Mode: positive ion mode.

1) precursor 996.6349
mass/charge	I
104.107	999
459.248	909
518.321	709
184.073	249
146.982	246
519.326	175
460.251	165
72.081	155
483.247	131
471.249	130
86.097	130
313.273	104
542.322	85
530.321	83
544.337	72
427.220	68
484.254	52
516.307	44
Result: By mass alone: 104.107 C5H14NO+, 86.097 C5H12N+, 72.081 C4H10N+. Often a marker: 104.107 (choline); isomers are possible. No confident formula. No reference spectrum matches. tR 16.2 min.

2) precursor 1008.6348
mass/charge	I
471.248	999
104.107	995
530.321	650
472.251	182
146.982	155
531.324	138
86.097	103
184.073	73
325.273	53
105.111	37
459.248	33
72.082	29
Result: By mass alone: 104.107 C5H14NO+, 86.097 C5H12N+. Often a marker: 104.107 (choline); isomers are possible. No confident formula. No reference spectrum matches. tR 16.2 min.

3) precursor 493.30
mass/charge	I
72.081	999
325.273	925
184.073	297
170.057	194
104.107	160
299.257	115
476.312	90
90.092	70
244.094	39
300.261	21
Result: By mass alone: 104.107 C5H14NO+, 90.092 C4H12NO+, 72.081 C4H10N+. Often a marker: 104.107 (choline); isomers are possible. No confident formula. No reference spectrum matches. tR 16.2 min.

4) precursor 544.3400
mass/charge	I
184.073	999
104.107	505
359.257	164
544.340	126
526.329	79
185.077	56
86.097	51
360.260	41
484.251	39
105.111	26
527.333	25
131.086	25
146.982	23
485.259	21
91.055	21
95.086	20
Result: By mass alone: 104.107 C5H14NO+, 86.097 C5H12N+. Often a marker: 104.107 (choline); isomers are possible. No confident formula. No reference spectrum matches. tR 16.2 min.

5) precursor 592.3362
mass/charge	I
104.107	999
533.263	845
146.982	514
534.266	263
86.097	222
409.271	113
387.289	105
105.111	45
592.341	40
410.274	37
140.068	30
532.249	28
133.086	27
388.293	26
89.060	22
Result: By mass alone: 104.107 C5H14NO+, 86.097 C5H12N+. Often a marker: 104.107 (choline); isomers are possible. No confident formula. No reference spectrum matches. tR 16.2 min.

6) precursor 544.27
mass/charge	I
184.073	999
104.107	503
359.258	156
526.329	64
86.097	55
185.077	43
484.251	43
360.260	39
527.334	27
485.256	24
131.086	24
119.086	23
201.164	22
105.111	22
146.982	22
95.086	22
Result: By mass alone: 104.107 C5H14NO+, 86.097 C5H12N+. Often a marker: 104.107 (choline); isomers are possible. No confident formula. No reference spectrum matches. tR 16.3 min.

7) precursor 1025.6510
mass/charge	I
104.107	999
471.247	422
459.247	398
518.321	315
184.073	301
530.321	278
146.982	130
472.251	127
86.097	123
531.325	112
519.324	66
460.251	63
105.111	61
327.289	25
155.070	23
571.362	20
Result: By mass alone: 104.107 C5H14NO+, 86.097 C5H12N+. Often a marker: 104.107 (choline); isomers are possible. No confident formula. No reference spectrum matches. tR 16.3 min.

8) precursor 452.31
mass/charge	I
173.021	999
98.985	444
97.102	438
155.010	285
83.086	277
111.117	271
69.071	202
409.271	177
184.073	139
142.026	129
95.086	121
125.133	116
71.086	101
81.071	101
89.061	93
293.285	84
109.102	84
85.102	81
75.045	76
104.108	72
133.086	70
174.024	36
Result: By mass alone: 133.086 C6H13O3+, 125.133 C9H17+, 111.117 C8H15+, 109.102 C8H13+, 104.108 C5H14NO+, 97.102 C7H13+, 95.086 C7H11+, 89.061 C4H9O2+, 85.102 C6H13+, 83.086 C6H11+, 75.045 C3H7O2+, 69.071 C5H9+. No confident formula. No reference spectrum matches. tR 16.3 min.

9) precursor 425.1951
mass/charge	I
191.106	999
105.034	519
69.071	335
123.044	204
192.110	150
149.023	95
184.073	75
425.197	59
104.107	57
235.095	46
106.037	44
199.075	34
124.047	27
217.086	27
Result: By mass alone: 123.044 C7H7O2+, 104.107 C5H14NO+, 69.071 C5H9+. No confident formula. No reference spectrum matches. tR 16.3 min.

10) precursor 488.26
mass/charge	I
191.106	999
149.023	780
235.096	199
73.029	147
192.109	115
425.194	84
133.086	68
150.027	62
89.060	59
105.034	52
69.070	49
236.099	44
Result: By mass alone: 133.086 C6H13O3+, 89.060 C4H9O2+, 73.029 C3H5O2+. No confident formula. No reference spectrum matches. tR 16.3 min.

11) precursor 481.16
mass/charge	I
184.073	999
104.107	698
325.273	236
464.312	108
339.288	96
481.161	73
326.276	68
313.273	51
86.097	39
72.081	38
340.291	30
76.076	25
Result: By mass alone: 104.107 C5H14NO+. Often a marker: 104.107 (choline); isomers are possible. No confident formula. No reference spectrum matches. tR 16.4 min.

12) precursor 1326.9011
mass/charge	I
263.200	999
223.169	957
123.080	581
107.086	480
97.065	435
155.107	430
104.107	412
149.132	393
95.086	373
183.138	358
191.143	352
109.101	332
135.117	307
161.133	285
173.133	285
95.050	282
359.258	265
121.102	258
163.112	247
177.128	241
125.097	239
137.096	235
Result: By mass alone: 173.133 C13H17+, 163.112 C11H15O+, 161.133 C12H17+, 137.096 C9H13O+, 135.117 C10H15+, 125.097 C8H13O+, 123.080 C8H11O+, 121.102 C9H13+, 109.101 C8H13+, 107.086 C8H11+, 104.107 C5H14NO+, 97.065 C6H9O+, 95.086 C7H11+, 95.050 C6H7O+. Often a marker: 104.107 (choline); isomers are possible. No confident formula. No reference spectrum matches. tR 16.4 min.

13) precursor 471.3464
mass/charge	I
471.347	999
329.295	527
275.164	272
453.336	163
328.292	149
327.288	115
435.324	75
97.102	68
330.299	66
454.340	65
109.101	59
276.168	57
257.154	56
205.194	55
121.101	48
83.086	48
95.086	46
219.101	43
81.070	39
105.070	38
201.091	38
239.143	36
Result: By mass alone: 121.101 C9H13+, 109.101 C8H13+, 105.070 C8H9+, 97.102 C7H13+, 95.086 C7H11+, 83.086 C6H11+, 81.070 C6H9+. No confident formula. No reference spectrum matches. tR 16.4 min.

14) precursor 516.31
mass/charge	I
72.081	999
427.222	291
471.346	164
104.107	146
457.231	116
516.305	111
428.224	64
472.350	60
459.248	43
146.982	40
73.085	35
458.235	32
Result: By mass alone: 104.107 C5H14NO+, 72.081 C4H10N+. No confident formula. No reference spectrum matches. tR 16.5 min.

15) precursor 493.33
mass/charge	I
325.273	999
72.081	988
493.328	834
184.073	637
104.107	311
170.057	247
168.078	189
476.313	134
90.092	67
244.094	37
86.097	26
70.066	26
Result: By mass alone: 104.107 C5H14NO+, 90.092 C4H12NO+, 72.081 C4H10N+. Often a marker: 104.107 (choline); isomers are possible. No confident formula. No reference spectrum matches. tR 16.5 min.

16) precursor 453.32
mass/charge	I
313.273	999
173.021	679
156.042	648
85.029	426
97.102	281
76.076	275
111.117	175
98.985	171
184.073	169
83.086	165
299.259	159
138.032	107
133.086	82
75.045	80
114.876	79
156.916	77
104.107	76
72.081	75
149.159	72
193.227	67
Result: By mass alone: 111.117 C8H15+, 104.107 C5H14NO+, 97.102 C7H13+, 85.029 C4H5O2+, 83.086 C6H11+, 76.076 C3H10NO+, 75.045 C3H7O2+, 72.081 C4H10N+. No confident formula. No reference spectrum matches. tR 16.5 min.

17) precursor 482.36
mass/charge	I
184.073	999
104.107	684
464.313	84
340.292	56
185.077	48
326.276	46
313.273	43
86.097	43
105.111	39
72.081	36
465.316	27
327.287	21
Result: By mass alone: 104.107 C5H14NO+. Often a marker: 104.107 (choline); isomers are possible. No confident formula. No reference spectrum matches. tR 16.5 min.

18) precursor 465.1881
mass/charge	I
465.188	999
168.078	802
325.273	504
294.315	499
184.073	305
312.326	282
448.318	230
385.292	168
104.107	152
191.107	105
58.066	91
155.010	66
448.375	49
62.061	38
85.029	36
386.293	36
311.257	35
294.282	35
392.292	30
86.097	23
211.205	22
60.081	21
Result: By mass alone: 104.107 C5H14NO+, 58.066 C3H8N+. Often a marker: 104.107 (choline); isomers are possible. No confident formula. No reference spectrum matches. tR 16.5 min.

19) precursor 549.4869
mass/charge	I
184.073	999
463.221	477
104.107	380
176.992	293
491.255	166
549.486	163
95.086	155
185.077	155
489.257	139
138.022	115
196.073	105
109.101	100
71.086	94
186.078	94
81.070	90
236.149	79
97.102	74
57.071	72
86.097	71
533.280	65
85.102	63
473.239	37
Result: By mass alone: 109.101 C8H13+, 104.107 C5H14NO+, 97.102 C7H13+, 95.086 C7H11+, 86.097 C5H12N+, 85.102 C6H13+, 81.070 C6H9+, 71.086 C5H11+, 57.071 C4H9+. Often a marker: 104.107 (choline); isomers are possible. No confident formula. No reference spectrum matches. tR 16.6 min.

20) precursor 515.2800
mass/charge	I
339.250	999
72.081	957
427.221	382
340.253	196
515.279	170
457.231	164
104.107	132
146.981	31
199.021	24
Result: By mass alone: 104.107 C5H14NO+, 72.081 C4H10N+. No confident formula. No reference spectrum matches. tR 16.6 min.

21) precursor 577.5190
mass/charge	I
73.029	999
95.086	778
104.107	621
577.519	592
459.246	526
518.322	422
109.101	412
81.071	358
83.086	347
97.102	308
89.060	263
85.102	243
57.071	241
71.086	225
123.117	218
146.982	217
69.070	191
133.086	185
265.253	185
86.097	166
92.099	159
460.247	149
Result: By mass alone: 123.117 C9H15+, 109.101 C8H13+, 104.107 C5H14NO+, 97.102 C7H13+, 95.086 C7H11+, 89.060 C4H9O2+, 86.097 C5H12N+, 85.102 C6H13+, 83.086 C6H11+, 81.071 C6H9+, 73.029 C3H5O2+, 71.086 C5H11+, 69.070 C5H9+, 57.071 C4H9+. Often a marker: 104.107 (choline), 89.060 (polyethylene glycol unit); isomers are possible. No confident formula. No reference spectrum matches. tR 16.6 min.

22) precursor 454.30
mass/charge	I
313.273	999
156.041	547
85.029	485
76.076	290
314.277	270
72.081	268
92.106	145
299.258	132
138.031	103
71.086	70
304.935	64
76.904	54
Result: By mass alone: 85.029 C4H5O2+, 76.076 C3H10NO+, 72.081 C4H10N+, 71.086 C5H11+. No confident formula. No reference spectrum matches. tR 16.6 min.

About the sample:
Source: Theonella swinhoei
Mass spectrometer: Q Exactive
Study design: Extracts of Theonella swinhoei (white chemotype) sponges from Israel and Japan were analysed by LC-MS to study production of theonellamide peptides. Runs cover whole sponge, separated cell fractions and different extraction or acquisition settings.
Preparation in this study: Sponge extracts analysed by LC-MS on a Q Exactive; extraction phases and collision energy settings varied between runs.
Material: sponge tissue
Title: Theonella swinhoei (white chemotype)
